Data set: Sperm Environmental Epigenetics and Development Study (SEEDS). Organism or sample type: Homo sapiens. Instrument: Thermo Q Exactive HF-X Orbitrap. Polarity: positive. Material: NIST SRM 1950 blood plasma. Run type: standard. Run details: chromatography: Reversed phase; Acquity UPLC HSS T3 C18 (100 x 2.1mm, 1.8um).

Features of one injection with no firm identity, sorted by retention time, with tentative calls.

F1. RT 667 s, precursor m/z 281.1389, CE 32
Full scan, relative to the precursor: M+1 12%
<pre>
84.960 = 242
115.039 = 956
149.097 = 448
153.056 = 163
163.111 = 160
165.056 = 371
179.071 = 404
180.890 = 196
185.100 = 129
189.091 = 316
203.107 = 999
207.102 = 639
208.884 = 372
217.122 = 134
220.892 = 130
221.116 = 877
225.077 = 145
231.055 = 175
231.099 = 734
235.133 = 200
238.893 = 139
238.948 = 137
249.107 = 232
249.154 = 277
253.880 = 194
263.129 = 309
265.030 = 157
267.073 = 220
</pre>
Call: Ion formula probably C15H21O5+.

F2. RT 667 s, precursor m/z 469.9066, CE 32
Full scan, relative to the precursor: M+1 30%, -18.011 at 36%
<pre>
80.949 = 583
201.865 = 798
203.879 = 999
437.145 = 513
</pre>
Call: Likely inorganic or metal-containing ion.

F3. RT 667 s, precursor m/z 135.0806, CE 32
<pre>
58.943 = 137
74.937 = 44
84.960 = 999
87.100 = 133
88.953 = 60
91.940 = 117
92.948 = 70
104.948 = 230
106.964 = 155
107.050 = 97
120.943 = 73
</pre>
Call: Ion formula probably C9H11O+. Possibly formed in the source. Some main peaks are unassigned, so the spectrum may be mixed. The spectrum may be mixed.
